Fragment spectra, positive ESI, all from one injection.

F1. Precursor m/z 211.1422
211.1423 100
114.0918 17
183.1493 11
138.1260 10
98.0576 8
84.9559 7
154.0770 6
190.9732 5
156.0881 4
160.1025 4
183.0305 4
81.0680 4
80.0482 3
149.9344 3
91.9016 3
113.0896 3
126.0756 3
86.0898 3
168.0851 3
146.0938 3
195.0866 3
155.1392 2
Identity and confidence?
[M+H]+ of C11H18N2O2; a weak lead is Cyclo(proline-leucine), CC(C)CC1NC(=O)C2CCCN2C1=O or something close to it. RT = 4.3 min

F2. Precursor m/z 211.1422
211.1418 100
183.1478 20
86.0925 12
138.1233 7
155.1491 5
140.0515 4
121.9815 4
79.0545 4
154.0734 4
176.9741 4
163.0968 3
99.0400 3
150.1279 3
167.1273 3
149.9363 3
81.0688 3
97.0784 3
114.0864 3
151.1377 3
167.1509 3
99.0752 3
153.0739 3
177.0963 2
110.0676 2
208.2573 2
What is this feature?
Composition C11H19N2O2+; not identified further. A better scan would help confirm this. RT = 4.4 min

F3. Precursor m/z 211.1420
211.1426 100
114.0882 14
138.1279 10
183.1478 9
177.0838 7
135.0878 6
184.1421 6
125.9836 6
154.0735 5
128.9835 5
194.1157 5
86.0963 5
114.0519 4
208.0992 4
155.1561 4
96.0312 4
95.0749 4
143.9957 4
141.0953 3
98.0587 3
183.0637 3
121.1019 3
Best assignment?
Composition C11H19N2O2+; not identified further. A better scan would help confirm this. RT = 4.4 min

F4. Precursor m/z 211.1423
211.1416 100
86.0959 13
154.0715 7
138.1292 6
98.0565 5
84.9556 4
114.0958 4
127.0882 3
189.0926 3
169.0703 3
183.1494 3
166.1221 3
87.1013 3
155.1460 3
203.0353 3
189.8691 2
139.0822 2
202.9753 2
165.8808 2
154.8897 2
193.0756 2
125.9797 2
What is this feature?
[M+H]+ of C11H18N2O2; a weak lead is Cyclo(proline-leucine), CC(C)CC1NC(=O)C2CCCN2C1=O or something close to it. RT = 4.5 min

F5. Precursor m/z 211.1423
211.1430 100 precursor
86.0951 18 C5H12N+
183.1515 11
154.0746 8
138.1285 6 C9H16N+ (C2H3NO2 lost)
168.1382 5 C10H18NO+ (HNCO lost)
97.0640 5 C6H9O+
147.9884 5
114.0708 4
115.0966 4
98.0580 4
195.1253 3
166.8638 3
163.0067 3
166.1136 3
195.0921 3
155.1462 2
81.0514 2
Annotation?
[M+H]+ of C11H18N2O2; a weak lead is Cyclo(proline-leucine), CC(C)CC1NC(=O)C2CCCN2C1=O or something close to it. Class: Carboxylic acids and derivatives. A better scan would help confirm this. RT = 4.5 min.
Candidates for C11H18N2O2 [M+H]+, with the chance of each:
- 0.39 Cyclo(proline-leucine), CC(C)CC1NC(=O)C2CCCN2C1=O
- 0.04 CCCCC1NC(=O)C2CCCN2C1=O
- 0.57 none of these

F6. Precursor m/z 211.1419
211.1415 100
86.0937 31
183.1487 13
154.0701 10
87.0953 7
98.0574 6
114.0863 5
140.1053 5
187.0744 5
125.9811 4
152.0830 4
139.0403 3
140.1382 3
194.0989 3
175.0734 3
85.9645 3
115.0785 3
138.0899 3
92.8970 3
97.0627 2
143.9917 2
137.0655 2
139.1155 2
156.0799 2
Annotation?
Composition C11H19N2O2+; not identified further. A better scan would help confirm this. RT = 4.5 min

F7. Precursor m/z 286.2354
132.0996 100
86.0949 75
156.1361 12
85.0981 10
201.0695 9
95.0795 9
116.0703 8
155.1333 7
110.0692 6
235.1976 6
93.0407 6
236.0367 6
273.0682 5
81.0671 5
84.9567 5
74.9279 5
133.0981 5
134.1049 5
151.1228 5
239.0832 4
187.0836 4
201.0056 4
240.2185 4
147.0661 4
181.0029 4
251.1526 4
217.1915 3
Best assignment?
Tentative composition C16H32NO3+. Much of the strong signal is not assigned to this ion. RT = 4.5 min

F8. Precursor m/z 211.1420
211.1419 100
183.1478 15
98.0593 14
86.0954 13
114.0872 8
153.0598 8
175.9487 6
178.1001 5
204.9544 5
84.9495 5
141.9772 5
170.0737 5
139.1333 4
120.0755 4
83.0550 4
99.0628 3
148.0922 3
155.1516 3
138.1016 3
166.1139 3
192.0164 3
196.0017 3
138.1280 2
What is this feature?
Composition C11H19N2O2+; not identified further. A better scan would help confirm this. RT = 4.6 min

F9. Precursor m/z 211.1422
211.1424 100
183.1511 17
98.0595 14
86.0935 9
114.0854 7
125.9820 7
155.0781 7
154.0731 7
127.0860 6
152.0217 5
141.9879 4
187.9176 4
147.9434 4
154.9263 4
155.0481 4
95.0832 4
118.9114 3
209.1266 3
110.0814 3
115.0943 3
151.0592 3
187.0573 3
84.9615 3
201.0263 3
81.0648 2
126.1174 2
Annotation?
Composition C11H19N2O2+; not identified further. A better scan would help confirm this. RT = 4.7 min

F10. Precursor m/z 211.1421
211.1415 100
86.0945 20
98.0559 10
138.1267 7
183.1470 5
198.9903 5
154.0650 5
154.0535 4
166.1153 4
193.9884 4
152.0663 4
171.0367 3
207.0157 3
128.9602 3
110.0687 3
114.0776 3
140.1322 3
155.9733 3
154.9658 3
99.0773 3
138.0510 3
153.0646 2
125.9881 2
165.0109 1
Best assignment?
Composition C11H19N2O2+; not identified further. A better scan would help confirm this. RT = 4.8 min

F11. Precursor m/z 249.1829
249.1823 100 precursor
193.1236 24 C12H17O2+ (C4H8 lost)
137.0592 6 C8H9O2+
156.0778 3
200.9927 3
149.0782 2
82.9782 2
194.1256 2
190.9788 2
133.0648 2 C9H9O+
191.1356 2
152.9956 2
Identity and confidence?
Tentative composition C16H25O2+. A better scan would help confirm this. RT = 4.8 min

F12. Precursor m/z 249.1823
249.1835 100 precursor
193.1229 39 C12H17O2+ (C4H8 lost)
245.1069 9
187.1492 7 C14H19+ (C2H6O2 lost)
166.9910 5
175.1081 5
124.0826 4
211.1392 4
191.0383 4
134.0318 4
177.0885 3
185.1632 3
90.9012 3
174.1295 3
227.9464 3
120.0542 3
238.8888 3
154.1741 3
194.1006 3
118.0579 2
What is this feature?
[M+H]+ of C16H24O2; best candidate, uncertain: 3',5'-Bis(tert-butyl)-4'-hydroxyacetophenone, CC(=O)c1cc(C(C)(C)C)c(O)c(C(C)(C)C)c1. A better scan would help confirm this. RT = 4.8 min.
Candidates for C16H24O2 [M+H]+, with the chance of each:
- 0.60 3',5'-Bis(tert-butyl)-4'-hydroxyacetophenone, CC(=O)c1cc(C(C)(C)C)c(O)c(C(C)(C)C)c1
- 0.40 none of these

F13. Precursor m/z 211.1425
211.1426 100 precursor
86.0955 19 C5H12N+
154.0734 12
183.1452 9
98.0588 7 C5H8NO+
153.0662 7 C7H9N2O2+ (C4H10 lost)
138.1277 6 C9H16N+ (C2H3NO2 lost)
165.1476 6
171.1043 5
195.0744 4
121.0987 4
130.9947 4
136.1020 4
171.1253 3
127.9436 3
197.1134 3
114.0870 3
193.0151 3
132.9982 2
153.0110 2
Identity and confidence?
[M+H]+ of C11H18N2O2; a weak lead is Cyclo(proline-leucine), CC(C)CC1NC(=O)C2CCCN2C1=O or something close to it. Class: Carboxylic acids and derivatives. RT = 4.8 min.
Candidates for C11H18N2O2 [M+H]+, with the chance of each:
- 0.39 Cyclo(proline-leucine), CC(C)CC1NC(=O)C2CCCN2C1=O
- 0.61 none of these

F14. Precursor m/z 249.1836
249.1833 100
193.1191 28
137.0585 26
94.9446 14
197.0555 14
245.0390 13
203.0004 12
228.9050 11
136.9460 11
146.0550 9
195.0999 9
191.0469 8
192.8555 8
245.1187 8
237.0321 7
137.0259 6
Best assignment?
Tentative composition C16H25O2+. A better scan would help confirm this. RT = 4.8 min

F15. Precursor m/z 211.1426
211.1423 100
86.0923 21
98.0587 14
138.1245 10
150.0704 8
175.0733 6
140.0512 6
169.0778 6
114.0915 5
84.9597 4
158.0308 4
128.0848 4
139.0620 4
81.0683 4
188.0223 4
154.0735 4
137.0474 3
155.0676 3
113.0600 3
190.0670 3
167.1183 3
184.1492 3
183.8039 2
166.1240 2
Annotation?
Composition C11H19N2O2+; not identified further. A better scan would help confirm this. RT = 4.8 min

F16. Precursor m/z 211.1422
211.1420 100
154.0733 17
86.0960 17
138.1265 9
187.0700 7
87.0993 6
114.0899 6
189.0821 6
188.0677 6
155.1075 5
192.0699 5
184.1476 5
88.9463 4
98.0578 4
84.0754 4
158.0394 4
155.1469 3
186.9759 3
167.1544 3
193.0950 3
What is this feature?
Composition C11H19N2O2+; not identified further. A better scan would help confirm this. RT = 4.9 min

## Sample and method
Organism or sample type: Escherichia coli
Acquired on: maXis 4G
Extract: solid-phase extraction, methanol eluate
Material: culture supernatant
Medium: tryptic soy broth
Study: AMG Bloom Attack
